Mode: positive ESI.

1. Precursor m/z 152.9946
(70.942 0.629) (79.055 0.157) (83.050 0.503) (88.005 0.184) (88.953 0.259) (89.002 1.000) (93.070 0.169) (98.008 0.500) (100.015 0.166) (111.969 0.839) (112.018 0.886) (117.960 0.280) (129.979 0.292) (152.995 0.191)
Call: Reads as inorganic or metal-containing ion. A better scan would help confirm this. Eluted at 5.9 min.

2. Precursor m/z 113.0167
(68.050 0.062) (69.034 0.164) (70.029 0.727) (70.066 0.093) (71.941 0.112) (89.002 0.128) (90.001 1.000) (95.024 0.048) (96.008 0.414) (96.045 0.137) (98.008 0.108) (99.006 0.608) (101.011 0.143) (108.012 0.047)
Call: No confident match or formula. Eluted at 5.9 min.

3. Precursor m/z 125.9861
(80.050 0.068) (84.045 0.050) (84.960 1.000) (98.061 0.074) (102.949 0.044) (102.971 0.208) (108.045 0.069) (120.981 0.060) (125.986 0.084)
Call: Reads as calcium adduct ion (CaC3H4NO2+). Eluted at 5.9 min.

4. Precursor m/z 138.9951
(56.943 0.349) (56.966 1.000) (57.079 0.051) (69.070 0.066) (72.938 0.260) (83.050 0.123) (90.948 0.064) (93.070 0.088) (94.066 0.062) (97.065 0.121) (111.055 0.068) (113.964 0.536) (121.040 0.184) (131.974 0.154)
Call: Reads as inorganic or metal-containing ion. Eluted at 6.0 min.

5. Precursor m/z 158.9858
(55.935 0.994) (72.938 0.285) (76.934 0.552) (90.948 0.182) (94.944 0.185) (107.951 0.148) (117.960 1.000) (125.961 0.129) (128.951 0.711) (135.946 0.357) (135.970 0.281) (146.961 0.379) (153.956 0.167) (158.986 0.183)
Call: Reads as inorganic or metal-containing ion. Eluted at 6.0 min.

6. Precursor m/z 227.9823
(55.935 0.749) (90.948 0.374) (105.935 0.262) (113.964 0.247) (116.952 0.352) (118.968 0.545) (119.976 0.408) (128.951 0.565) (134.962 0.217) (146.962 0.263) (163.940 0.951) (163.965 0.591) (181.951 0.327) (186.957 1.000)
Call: Reads as inorganic or metal-containing ion. Eluted at 6.0 min.

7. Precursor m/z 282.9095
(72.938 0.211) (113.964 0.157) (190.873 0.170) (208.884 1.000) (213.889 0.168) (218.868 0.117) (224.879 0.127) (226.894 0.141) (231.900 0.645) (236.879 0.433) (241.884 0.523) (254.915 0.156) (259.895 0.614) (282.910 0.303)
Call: Reads as inorganic or metal-containing ion. Eluted at 6.0 min.

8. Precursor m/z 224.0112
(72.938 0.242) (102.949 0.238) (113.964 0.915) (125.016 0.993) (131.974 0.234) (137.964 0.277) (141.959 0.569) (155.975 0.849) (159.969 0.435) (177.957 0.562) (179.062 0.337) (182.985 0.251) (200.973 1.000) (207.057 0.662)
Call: Reads as inorganic or metal-containing ion. Eluted at 6.0 min.

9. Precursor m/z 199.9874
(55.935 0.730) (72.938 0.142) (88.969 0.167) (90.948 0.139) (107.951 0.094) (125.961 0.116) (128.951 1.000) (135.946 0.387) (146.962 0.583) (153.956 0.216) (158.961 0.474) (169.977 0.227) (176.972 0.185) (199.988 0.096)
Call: Reads as inorganic or metal-containing ion. Eluted at 6.0 min.

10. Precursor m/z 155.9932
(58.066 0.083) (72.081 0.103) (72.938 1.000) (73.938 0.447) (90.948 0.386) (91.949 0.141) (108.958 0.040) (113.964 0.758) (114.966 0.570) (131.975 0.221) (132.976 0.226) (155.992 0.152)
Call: Reads as inorganic or metal-containing ion. Eluted at 6.0 min.

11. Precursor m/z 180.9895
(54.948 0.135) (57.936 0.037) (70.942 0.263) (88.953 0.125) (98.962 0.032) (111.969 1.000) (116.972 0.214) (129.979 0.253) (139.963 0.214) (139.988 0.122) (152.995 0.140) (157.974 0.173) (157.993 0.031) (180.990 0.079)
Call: Reads as inorganic or metal-containing ion. Eluted at 6.0 min.

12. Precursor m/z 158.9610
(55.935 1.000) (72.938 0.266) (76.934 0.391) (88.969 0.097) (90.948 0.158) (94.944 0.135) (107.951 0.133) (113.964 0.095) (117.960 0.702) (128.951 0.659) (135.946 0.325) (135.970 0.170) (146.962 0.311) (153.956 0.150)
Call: Reads as inorganic or metal-containing ion. Eluted at 6.0 min.

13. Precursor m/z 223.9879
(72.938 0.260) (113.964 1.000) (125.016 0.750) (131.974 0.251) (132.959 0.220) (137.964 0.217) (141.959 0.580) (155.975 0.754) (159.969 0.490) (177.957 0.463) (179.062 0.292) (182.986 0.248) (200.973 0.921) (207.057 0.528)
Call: Reads as inorganic or metal-containing ion. A better scan would help confirm this. Eluted at 6.0 min.

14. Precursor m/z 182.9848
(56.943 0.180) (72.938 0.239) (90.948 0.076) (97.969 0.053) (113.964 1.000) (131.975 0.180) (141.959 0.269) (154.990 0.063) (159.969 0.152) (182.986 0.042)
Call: Reads as inorganic or metal-containing ion. Eluted at 6.0 min.

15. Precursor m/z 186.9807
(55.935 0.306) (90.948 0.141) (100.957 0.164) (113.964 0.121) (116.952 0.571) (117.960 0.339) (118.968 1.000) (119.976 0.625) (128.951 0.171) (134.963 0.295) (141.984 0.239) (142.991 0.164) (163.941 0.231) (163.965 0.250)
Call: Reads as inorganic or metal-containing ion. Eluted at 6.0 min.

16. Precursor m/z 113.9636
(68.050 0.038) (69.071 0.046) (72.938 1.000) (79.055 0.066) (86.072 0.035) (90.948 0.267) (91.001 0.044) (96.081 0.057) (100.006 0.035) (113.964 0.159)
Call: Reads as iron adduct ion (FeC2H4NO+). Eluted at 6.0 min.

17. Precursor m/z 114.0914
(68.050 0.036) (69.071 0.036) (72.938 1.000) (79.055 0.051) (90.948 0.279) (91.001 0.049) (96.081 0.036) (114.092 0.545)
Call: Best ion formula, uncertain: C6H12NO+. Much of the strong signal is not assigned to this ion. Eluted at 6.0 min.

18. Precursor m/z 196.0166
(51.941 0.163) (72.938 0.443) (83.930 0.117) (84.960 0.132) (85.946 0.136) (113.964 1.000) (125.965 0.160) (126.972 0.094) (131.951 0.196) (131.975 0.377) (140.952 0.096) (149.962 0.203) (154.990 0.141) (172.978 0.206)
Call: Reads as inorganic or metal-containing ion. Eluted at 6.0 min.

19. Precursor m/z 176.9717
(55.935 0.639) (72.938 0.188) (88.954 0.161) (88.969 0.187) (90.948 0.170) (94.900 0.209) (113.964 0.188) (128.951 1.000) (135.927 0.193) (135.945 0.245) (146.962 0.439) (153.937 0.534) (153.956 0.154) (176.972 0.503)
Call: Reads as inorganic or metal-containing ion. Eluted at 6.0 min.

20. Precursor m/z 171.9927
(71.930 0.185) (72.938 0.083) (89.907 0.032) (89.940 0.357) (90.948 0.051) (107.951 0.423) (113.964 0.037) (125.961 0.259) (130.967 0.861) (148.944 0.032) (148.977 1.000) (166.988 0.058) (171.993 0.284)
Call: Reads as inorganic or metal-containing ion. Eluted at 6.0 min.

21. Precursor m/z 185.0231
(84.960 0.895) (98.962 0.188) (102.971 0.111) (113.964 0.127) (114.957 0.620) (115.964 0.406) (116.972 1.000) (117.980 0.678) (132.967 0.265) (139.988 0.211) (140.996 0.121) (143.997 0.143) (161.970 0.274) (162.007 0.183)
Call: Reads as inorganic or metal-containing ion. Eluted at 6.1 min.

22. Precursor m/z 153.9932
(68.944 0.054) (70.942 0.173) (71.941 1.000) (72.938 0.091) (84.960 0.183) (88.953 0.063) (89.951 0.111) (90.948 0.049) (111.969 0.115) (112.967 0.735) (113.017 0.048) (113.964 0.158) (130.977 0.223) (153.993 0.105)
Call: Reads as inorganic or metal-containing ion. Eluted at 6.1 min.

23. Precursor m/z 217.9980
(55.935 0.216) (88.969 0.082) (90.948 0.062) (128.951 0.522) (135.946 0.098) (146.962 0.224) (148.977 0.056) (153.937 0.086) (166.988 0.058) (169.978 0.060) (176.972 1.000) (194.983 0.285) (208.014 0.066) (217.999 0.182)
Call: Reads as inorganic or metal-containing ion. Eluted at 6.1 min.

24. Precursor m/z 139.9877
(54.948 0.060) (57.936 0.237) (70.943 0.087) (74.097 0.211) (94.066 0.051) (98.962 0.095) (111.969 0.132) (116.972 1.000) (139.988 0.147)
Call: Reads as inorganic or metal-containing ion. Eluted at 6.1 min.

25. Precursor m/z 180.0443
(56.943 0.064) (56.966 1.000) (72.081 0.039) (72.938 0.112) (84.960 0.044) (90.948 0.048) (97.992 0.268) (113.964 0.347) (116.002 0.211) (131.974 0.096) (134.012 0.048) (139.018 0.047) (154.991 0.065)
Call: Reads as calcium adduct ion (CaC6H10N3O+). Eluted at 6.1 min.

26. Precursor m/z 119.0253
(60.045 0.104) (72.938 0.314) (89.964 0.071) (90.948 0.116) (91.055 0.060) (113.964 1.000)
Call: Reads as inorganic or metal-containing ion. A better scan would help confirm this. Eluted at 6.1 min.

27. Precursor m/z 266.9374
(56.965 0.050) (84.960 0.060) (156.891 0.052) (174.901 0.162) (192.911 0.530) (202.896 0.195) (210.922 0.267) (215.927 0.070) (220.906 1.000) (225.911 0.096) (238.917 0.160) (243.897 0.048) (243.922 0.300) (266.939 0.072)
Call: Reads as inorganic or metal-containing ion. Eluted at 6.1 min.

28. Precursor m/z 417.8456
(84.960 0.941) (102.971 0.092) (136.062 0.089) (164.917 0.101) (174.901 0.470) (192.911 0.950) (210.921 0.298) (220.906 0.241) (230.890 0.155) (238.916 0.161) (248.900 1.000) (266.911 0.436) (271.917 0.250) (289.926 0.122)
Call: Reads as inorganic or metal-containing ion. Eluted at 6.1 min.

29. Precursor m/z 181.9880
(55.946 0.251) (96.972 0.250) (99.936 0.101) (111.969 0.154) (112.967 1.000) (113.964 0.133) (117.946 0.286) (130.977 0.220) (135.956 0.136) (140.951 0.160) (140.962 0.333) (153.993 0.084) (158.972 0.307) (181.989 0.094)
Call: Reads as inorganic or metal-containing ion. Eluted at 6.1 min.

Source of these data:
Organism: Mus musculus
Mass spectrometer: Q Exactive Plus
Preparation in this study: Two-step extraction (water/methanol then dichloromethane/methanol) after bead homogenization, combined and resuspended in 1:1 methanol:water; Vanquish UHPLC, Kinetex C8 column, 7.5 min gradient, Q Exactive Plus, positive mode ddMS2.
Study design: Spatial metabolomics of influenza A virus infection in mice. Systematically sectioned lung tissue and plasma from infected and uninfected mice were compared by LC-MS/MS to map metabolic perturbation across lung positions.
This injection: method: C8 reverse phase, positive polarity, ddMS2, Q Exactive Plus; material: lung tissue; extract: methanol-water then dichloromethane-methanol; treatment: influenza A virus infection; health: influenza; latitude and longitude as deposited: 35.19 N, 97.44 W
Title: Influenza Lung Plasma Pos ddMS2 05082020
